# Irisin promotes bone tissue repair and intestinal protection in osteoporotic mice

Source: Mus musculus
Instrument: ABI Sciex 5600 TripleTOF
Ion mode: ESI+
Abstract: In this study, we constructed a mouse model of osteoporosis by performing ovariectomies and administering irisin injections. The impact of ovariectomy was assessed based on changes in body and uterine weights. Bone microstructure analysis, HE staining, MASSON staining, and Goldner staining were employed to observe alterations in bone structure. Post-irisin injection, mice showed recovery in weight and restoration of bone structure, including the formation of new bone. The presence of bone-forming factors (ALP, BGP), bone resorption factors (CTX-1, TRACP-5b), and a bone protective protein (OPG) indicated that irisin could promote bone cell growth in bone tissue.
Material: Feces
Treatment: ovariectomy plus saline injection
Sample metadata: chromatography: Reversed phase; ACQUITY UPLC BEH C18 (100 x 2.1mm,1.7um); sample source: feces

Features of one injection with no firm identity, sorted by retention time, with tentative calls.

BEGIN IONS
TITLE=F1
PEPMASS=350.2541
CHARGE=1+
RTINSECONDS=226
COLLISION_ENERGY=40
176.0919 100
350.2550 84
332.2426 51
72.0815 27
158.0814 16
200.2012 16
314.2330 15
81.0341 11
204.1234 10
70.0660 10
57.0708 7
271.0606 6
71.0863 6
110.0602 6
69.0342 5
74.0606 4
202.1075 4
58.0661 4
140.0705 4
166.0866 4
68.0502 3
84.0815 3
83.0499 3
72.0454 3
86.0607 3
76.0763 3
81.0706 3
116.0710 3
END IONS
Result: Ion C17H36NO6+, likely [M+H]+ of C17H35NO6; structure open. (p = 0.77).
Annotated peaks: 57.0708 C4H9+ | 58.0661 C3H8N+ | 69.0342 C4H5O+ | 70.0660 C4H8N+ | 71.0863 C5H11+ | 72.0815 C4H10N+ | 74.0606 C3H8NO+ | 81.0341 C5H5O+ | 110.0602 C6H8NO+ | 158.0814 C7H12NO3+ (C10H24O3 lost) | 176.0919 C7H14NO4+ (C10H22O2 lost) | 200.2012 C12H26NO+ (C5H10O5 lost) | 204.1234 C9H18NO4+ (C8H18O2 lost) | 314.2330 C17H32NO4+ (2 H2O lost) | 350.2550 C17H36NO6+ precursor
Structure candidates for C17H35NO6 [M+H]+, most likely first: CCCCCCCCOCCCN1C(O)C(O)C(O)C(O)C1CO (in silico), p=10% | something else, p=90%

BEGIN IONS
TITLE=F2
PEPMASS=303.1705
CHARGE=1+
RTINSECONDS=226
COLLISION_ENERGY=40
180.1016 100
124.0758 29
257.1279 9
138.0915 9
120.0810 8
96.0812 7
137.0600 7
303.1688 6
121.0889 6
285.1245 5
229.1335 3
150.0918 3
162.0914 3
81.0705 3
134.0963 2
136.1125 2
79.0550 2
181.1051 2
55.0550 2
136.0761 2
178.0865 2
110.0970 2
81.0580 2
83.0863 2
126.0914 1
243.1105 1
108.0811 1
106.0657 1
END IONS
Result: Tentative composition C17H23N2O3+. Possibly formed in the source.

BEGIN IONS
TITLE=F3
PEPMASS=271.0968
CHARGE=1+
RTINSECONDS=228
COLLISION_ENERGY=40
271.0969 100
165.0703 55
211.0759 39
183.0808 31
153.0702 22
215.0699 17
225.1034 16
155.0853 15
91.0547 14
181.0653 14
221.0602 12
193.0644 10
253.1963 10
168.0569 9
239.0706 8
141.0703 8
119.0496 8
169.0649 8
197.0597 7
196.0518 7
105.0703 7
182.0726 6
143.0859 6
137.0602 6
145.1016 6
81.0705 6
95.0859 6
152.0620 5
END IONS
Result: Ion C16H15O4+, likely [M+H]+ of C16H14O4; structure open. (p = 0.84).
Annotated peaks: 81.0705 C6H9+ (C10H6O4 lost) | 91.0547 C7H7+ (C9H8O4 lost) | 105.0703 C8H9+ (C8H6O4 lost) | 119.0496 C8H7O+ (C8H8O3 lost) | 137.0602 C8H9O2+ (C8H6O2 lost) | 141.0703 C11H9+ (C5H6O4 lost) | 143.0859 C11H11+ (C5H4O4 lost) | 153.0702 C12H9+ (C4H6O4 lost) | 155.0853 C12H11+ (C4H4O4 lost) | 165.0703 C13H9+ (C3H6O4 lost) | 168.0569 C12H8O+• | 169.0649 C12H9O+ (C4H6O3 lost) | 181.0653 C13H9O+ (C3H6O3 lost) | 182.0726 C13H10O+• | 183.0808 C13H11O+ (C3H4O3 lost) | 196.0518 C13H8O2+• | 197.0597 C13H9O2+ (C3H6O2 lost) | 211.0759 C14H11O2+ (C2H4O2 lost) | 221.0602 C15H9O2+ (CH6O2 lost) | 239.0706 C15H11O3+ (CH4O lost) | 271.0969 C16H15O4+ precursor
Structure candidates for C16H14O4 [M+H]+, most likely first: COc1cc(C=Cc2ccc(O)c(C=O)c2)ccc1O, p=9% | COc1cc(C=Cc2ccc(O)cc2)cc(C=O)c1O (in silico), p=4% | something else, p=87%

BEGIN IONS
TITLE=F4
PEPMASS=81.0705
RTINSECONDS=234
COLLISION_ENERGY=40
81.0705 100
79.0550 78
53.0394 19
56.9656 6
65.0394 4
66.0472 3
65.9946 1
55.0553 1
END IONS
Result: Mass differences fit C2H4 to 53.0394. By mass alone: 79.0550 C6H7+, 65.0394 C5H5+, 53.0394 C4H5+. No formula scored well. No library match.

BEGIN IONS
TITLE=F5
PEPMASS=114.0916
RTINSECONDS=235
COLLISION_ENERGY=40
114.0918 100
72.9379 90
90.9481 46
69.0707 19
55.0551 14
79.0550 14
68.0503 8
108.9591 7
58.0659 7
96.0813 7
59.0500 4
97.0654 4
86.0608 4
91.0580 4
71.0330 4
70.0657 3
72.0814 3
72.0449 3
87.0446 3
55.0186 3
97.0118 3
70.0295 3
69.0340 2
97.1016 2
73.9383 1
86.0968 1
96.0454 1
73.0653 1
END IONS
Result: The ion is C6H12NO+. The spectrum may be mixed.

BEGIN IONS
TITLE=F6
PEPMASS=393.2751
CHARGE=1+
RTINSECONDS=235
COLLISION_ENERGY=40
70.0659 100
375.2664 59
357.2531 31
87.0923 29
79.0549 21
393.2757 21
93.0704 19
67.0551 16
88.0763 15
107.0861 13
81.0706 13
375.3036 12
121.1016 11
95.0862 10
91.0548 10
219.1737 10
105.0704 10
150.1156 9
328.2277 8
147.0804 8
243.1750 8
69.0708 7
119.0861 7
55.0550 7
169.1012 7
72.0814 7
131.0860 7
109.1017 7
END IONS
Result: Ion C22H37N2O4+, likely [M+H]+ of C22H36N2O4; structure open. (p = 0.82).
Annotated peaks: 55.0550 C4H7+ | 67.0551 C5H7+ | 69.0708 C5H9+ | 70.0659 C4H8N+ | 72.0814 C4H10N+ | 79.0549 C6H7+ | 81.0706 C6H9+ | 87.0923 C4H11N2+ | 88.0763 C4H10NO+ | 91.0548 C7H7+ | 93.0704 C7H9+ | 95.0862 C7H11+ | 105.0704 C8H9+ | 107.0861 C8H11+ | 109.1017 C8H13+ | 119.0861 C9H11+ | 121.1016 C9H13+ | 131.0860 C10H11+ | 147.0804 C10H11O+ | 169.1012 C13H13+ | 243.1750 C17H23O+ (C5H14N2O3 lost) | 328.2277 C21H30NO2+ (CH7NO2 lost) | 375.2664 C22H35N2O3+ (H2O lost) | 393.2757 C22H37N2O4+ precursor

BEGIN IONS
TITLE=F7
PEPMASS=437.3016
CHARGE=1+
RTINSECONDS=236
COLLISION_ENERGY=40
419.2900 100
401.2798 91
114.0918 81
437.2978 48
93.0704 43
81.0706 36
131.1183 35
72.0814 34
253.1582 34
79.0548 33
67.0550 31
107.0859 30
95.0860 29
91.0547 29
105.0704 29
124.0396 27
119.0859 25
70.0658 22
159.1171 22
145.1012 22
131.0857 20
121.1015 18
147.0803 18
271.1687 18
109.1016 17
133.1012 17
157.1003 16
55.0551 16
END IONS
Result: Tentative composition C24H41N2O5+. (p = 0.62).
Annotated peaks: 55.0551 C4H7+ | 67.0550 C5H7+ | 70.0658 C4H8N+ | 72.0814 C4H10N+ | 79.0548 C6H7+ | 81.0706 C6H9+ | 91.0547 C7H7+ | 93.0704 C7H9+ | 95.0860 C7H11+ | 105.0704 C8H9+ | 107.0859 C8H11+ | 109.1016 C8H13+ | 114.0918 C6H12NO+ | 119.0859 C9H11+ | 121.1015 C9H13+ | 124.0396 C6H6NO2+ | 131.0857 C10H11+ | 131.1183 C6H15N2O+ | 133.1012 C10H13+ | 145.1012 C11H13+ | 147.0803 C10H11O+ | 159.1171 C12H15+ | 401.2798 C24H37N2O3+ (2 H2O lost) | 437.2978 C24H41N2O5+ precursor

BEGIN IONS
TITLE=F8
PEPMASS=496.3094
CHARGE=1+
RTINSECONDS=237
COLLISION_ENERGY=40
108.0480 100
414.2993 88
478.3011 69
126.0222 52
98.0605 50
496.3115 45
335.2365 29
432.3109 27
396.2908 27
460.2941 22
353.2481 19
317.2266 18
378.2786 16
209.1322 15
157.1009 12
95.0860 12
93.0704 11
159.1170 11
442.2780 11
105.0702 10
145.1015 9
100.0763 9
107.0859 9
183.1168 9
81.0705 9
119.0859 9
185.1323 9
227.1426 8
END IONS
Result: Ion C27H46NO5S+, likely [M+H]+ of C27H45NO5S; structure open. Class: Steroids and steroid derivatives. (p = 0.87).
Annotated peaks: 81.0705 C6H9+ | 93.0704 C7H9+ | 95.0860 C7H11+ | 98.0605 C5H8NO+ | 100.0763 C5H10NO+ | 105.0702 C8H9+ | 107.0859 C8H11+ | 108.0480 C3H10NOS+ | 119.0859 C9H11+ | 126.0222 C2H8NO3S+ | 145.1015 C11H13+ | 157.1009 C12H13+ | 159.1170 C12H15+ | 183.1168 C14H15+ | 185.1323 C14H17+ | 317.2266 C24H29+ (C3H17NO5S lost) | 353.2481 C24H33O2+ (C3H13NO3S lost) | 378.2786 C23H38O4+• | 396.2908 C26H38NO2+ (CH8O3S lost) | 432.3109 C26H42NO4+ (CH4OS lost) | 442.2780 C27H40NO2S+ (3 H2O lost) | 478.3011 C27H44NO4S+ (H2O lost) | 496.3115 C27H46NO5S+ precursor
Structure candidates for C27H45NO5S [M+H]+, most likely first: CC(CCC(=O)NCCS(C)=O)C1CCC2C3C(=O)CC4CC(O)CCC4(C)C3CC(O)C12C, p=30% | something else, p=70%

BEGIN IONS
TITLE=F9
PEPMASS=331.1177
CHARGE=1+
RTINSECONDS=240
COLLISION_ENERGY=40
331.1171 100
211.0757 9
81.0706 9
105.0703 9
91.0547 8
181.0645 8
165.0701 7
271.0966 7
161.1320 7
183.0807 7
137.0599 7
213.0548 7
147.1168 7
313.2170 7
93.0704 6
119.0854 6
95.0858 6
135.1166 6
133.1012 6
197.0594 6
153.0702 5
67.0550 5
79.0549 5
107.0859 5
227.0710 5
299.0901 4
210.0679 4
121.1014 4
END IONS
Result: Tentative composition C18H19O6+. (p = 0.77).
Annotated peaks: 67.0550 C5H7+ | 79.0549 C6H7+ | 81.0706 C6H9+ | 91.0547 C7H7+ | 93.0704 C7H9+ | 95.0858 C7H11+ | 105.0703 C8H9+ | 107.0859 C8H11+ | 119.0854 C9H11+ | 121.1014 C9H13+ | 133.1012 C10H13+ (C8H6O6 lost) | 135.1166 C10H15+ (C8H4O6 lost) | 137.0599 C8H9O2+ (C10H10O4 lost) | 147.1168 C11H15+ (C7H4O6 lost) | 153.0702 C12H9+ (C6H10O6 lost) | 165.0701 C13H9+ (C5H10O6 lost) | 183.0807 C13H11O+ (C5H8O5 lost) | 210.0679 C14H10O2+• | 211.0757 C14H11O2+ (C4H8O4 lost) | 213.0548 C13H9O3+ (C5H10O3 lost) | 227.0710 C14H11O3+ (C4H8O3 lost) | 271.0966 C16H15O4+ (C2H4O2 lost) | 331.1171 C18H19O6+ precursor

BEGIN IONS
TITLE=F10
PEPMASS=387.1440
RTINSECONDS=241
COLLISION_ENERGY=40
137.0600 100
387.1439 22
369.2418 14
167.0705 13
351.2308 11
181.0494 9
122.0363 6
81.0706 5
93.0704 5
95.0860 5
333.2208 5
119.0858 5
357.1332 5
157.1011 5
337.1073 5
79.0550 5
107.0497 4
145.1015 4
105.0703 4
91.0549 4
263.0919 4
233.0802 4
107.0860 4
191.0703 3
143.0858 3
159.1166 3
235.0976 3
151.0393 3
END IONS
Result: Tentative composition C21H23O7+. (p = 0.54).
Annotated peaks: 79.0550 C6H7+ | 81.0706 C6H9+ | 91.0549 C7H7+ | 93.0704 C7H9+ | 95.0860 C7H11+ | 105.0703 C8H9+ | 107.0497 C7H7O+ | 119.0858 C9H11+ | 137.0600 C8H9O2+ | 145.1015 C11H13+ | 157.1011 C12H13+ | 167.0705 C9H11O3+ | 181.0494 C9H9O4+ | 337.1073 C20H17O5+ (CH6O2 lost) | 357.1332 C20H21O6+ (CH2O lost) | 387.1439 C21H23O7+ precursor

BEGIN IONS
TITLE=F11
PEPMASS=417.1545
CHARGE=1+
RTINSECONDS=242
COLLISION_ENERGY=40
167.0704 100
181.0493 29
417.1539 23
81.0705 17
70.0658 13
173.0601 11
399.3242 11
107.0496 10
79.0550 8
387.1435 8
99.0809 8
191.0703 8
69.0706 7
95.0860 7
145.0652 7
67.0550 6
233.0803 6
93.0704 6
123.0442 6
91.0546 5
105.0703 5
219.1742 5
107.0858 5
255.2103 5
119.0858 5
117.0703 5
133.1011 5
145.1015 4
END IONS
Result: By mass alone: 107.0858 C8H11+, 107.0496 C7H7O+, 105.0703 C8H9+, 99.0809 C6H11O+, 95.0860 C7H11+, 93.0704 C7H9+, 91.0546 C7H7+, 81.0705 C6H9+, 79.0550 C6H7+, 70.0658 C4H8N+, 69.0706 C5H9+, 67.0550 C5H7+. No formula scored well. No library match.

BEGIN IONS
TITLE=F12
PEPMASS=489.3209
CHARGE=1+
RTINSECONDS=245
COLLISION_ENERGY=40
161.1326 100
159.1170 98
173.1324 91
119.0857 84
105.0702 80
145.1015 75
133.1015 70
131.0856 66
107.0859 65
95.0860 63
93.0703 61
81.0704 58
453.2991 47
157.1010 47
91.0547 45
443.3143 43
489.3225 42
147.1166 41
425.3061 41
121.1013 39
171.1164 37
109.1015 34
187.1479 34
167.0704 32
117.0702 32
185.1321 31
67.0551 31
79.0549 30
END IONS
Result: Ion C29H45O6+, likely [M+H]+ of C29H44O6; structure open. (p = 0.79).
Annotated peaks: 67.0551 C5H7+ | 79.0549 C6H7+ | 81.0704 C6H9+ | 91.0547 C7H7+ | 93.0703 C7H9+ | 95.0860 C7H11+ | 105.0702 C8H9+ | 107.0859 C8H11+ | 109.1015 C8H13+ | 117.0702 C9H9+ | 119.0857 C9H11+ | 121.1013 C9H13+ | 131.0856 C10H11+ | 133.1015 C10H13+ | 145.1015 C11H13+ | 147.1166 C11H15+ | 157.1010 C12H13+ | 159.1170 C12H15+ | 161.1326 C12H17+ | 167.0704 C9H11O3+ | 173.1324 C13H17+ | 187.1479 C14H19+ | 425.3061 C28H41O3+ (CH2O2 + H2O lost) | 489.3225 C29H45O6+ precursor
Structure candidates for C29H44O6 [M+H]+, most likely first: CC1(C)CCC2(C(=O)O)CCC3=C(CCC4C3(C)CCC3C4(C)CC(O)C(O)C3(C)C(=O)O)C2C1, p=28% | something else, p=72%

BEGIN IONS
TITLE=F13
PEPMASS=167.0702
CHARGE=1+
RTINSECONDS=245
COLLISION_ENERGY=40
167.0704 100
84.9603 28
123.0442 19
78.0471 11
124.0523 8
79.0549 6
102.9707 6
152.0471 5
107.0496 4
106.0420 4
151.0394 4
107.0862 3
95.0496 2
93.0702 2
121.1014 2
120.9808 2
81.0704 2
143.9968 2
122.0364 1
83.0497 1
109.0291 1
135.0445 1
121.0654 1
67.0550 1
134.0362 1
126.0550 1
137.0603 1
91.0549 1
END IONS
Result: The ion is C9H11O3+. (p = 0.99).
Annotated peaks: 78.0471 C6H6+• | 79.0549 C6H7+ (C3H4O3 lost) | 81.0704 C6H9+ (C3H2O3 lost) | 83.0497 C5H7O+ (C4H4O2 lost) | 93.0702 C7H9+ (C2H2O3 lost) | 95.0496 C6H7O+ (C3H4O2 lost) | 106.0420 C7H6O+• | 107.0496 C7H7O+ (C2H4O2 lost) | 109.0291 C6H5O2+ (C3H6O lost) | 123.0442 C7H7O2+ (C2H4O lost) | 124.0523 C7H8O2+• | 135.0445 C8H7O2+ (CH4O lost) | 151.0394 C8H7O3+ (CH4 lost) | 152.0471 C8H8O3+• | 167.0704 C9H11O3+ precursor
Structure candidates, most likely first: COc1cc(CO)cc(OC)c1O as [M+H-H2O]+, p=6% | 2,4-Dimethoxybenzaldehyde, COc1ccc(C=O)c(OC)c1 as [M+H]+, p=4% | something else, p=90%

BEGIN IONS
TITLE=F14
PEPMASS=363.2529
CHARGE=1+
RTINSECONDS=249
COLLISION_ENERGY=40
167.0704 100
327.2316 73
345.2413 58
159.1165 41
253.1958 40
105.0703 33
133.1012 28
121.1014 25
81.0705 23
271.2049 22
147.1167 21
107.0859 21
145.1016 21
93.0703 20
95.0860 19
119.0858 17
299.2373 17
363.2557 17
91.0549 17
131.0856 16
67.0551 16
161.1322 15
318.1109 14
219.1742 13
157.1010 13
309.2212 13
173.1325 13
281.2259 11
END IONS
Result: Ion C22H35O4+, likely [M+H]+ of C22H34O4; structure open. Class: Steroids and steroid derivatives. (p = 0.86).
Annotated peaks: 67.0551 C5H7+ | 81.0705 C6H9+ | 91.0549 C7H7+ | 93.0703 C7H9+ | 95.0860 C7H11+ | 105.0703 C8H9+ | 107.0859 C8H11+ | 119.0858 C9H11+ | 121.1014 C9H13+ | 131.0856 C10H11+ | 133.1012 C10H13+ | 145.1016 C11H13+ | 147.1167 C11H15+ | 157.1010 C12H13+ | 159.1165 C12H15+ | 161.1322 C12H17+ | 167.0704 C9H11O3+ (C13H24O lost) | 173.1325 C13H17+ (C9H18O4 lost) | 219.1742 C15H23O+ (C7H12O3 lost) | 253.1958 C19H25+ (C3H10O4 lost) | 299.2373 C21H31O+ (CH2O2 + H2O lost) | 309.2212 C22H29O+ (3 H2O lost) | 327.2316 C22H31O2+ (2 H2O lost) | 363.2557 C22H35O4+ precursor
Structure candidates for C22H34O4 [M+H]+, most likely first: CC1C(=O)OC2CC3C4CCC5CC(O)C(O)CC5(C)C4CCC3(C)C21, p=10% | CC1C(=O)OC2CC3C4CC(O)C5CC(O)CCC5(C)C4CCC3(C)C21, p=4% | CC(C(=O)O)C1CCC2C3CCC4CC(O)CCC4(C)C3C(=O)CC12C, p=4% | something else, p=82%

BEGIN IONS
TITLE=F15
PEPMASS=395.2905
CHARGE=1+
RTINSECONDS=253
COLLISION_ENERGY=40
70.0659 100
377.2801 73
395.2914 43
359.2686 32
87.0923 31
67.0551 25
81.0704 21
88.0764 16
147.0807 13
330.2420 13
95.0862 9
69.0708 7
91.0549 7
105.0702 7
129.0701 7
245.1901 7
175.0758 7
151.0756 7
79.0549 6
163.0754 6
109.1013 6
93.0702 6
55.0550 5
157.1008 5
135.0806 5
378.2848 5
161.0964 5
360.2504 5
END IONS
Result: Ion C22H39N2O4+, likely [M+H]+ of C22H38N2O4; structure open. (p = 0.83).
Annotated peaks: 55.0550 C4H7+ | 67.0551 C5H7+ | 69.0708 C5H9+ | 70.0659 C4H8N+ | 79.0549 C6H7+ | 81.0704 C6H9+ | 87.0923 C4H11N2+ | 88.0764 C4H10NO+ | 91.0549 C7H7+ | 93.0702 C7H9+ | 95.0862 C7H11+ | 105.0702 C8H9+ | 109.1013 C8H13+ | 129.0701 C10H9+ | 135.0806 C9H11O+ | 147.0807 C10H11O+ | 151.0756 C9H11O2+ | 157.1008 C12H13+ | 161.0964 C11H13O+ | 163.0754 C10H11O2+ | 175.0758 C11H11O2+ | 245.1901 C17H25O+ (C5H14N2O3 lost) | 377.2801 C22H37N2O3+ (H2O lost) | 395.2914 C22H39N2O4+ precursor

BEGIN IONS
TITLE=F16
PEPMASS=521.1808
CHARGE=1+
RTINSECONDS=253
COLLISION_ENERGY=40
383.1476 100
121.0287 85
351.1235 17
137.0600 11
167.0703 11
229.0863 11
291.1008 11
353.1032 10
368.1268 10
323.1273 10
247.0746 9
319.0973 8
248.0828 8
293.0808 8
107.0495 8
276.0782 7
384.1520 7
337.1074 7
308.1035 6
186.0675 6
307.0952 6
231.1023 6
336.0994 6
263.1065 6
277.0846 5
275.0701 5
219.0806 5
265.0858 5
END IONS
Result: The ion is C29H29O9+. (p = 0.93).
Annotated peaks: 107.0495 C7H7O+ | 121.0287 C7H5O2+ | 137.0600 C8H9O2+ | 167.0703 C9H11O3+ | 219.0806 C16H11O+ | 229.0863 C14H13O3+ | 231.1023 C14H15O3+ | 263.1065 C18H15O2+ | 265.0858 C17H13O3+ | 275.0701 C18H11O3+ | 293.0808 C18H13O4+ | 319.0973 C20H15O4+ | 337.1074 C20H17O5+ (C9H12O4 lost) | 351.1235 C21H19O5+ (C8H10O4 lost) | 353.1032 C20H17O6+ (C9H12O3 lost) | 368.1268 C21H20O6+•

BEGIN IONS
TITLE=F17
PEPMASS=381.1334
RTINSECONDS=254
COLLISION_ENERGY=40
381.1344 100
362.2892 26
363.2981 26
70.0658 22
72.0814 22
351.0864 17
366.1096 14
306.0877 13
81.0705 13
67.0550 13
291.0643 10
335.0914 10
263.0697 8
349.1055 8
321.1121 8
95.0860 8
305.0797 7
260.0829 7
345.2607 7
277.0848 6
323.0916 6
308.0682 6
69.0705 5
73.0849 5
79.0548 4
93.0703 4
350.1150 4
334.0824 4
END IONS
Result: Mass differences fit C2H6O to 335.0914, C2H4O2 to 321.1121. By mass alone: 95.0860 C7H11+, 93.0703 C7H9+, 81.0705 C6H9+, 79.0548 C6H7+, 72.0814 C4H10N+, 70.0658 C4H8N+, 69.0705 C5H9+, 67.0550 C5H7+. Often a marker: 70.0658 (proline immonium); isomers are possible. No formula scored well. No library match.

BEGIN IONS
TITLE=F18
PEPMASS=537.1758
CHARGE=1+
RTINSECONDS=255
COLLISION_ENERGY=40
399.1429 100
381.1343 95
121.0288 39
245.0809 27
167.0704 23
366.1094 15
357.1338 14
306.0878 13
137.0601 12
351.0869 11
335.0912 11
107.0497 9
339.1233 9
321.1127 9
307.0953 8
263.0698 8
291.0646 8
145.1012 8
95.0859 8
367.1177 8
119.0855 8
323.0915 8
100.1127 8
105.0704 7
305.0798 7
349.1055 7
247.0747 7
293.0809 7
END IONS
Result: The ion is C29H29O10+. (p = 0.96).
Annotated peaks: 95.0859 C7H11+ | 105.0704 C8H9+ | 107.0497 C7H7O+ | 119.0855 C9H11+ | 121.0288 C7H5O2+ | 137.0601 C8H9O2+ | 145.1012 C11H13+ | 167.0704 C9H11O3+ | 245.0809 C14H13O4+ | 293.0809 C18H13O4+ | 321.1127 C20H17O4+ | 323.0915 C19H15O5+ | 335.0912 C20H15O5+ | 339.1233 C20H19O5+ (C9H10O5 lost) | 351.0869 C20H15O6+ (C9H14O4 lost) | 357.1338 C20H21O6+ (C9H8O4 lost) | 367.1177 C21H19O6+ (C8H10O4 lost) | 381.1343 C22H21O6+ (C7H8O4 lost)

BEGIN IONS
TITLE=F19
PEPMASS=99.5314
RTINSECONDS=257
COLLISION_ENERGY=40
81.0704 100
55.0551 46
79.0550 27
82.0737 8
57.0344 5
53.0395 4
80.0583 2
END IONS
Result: No formula scored well. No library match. The spectrum may be mixed.
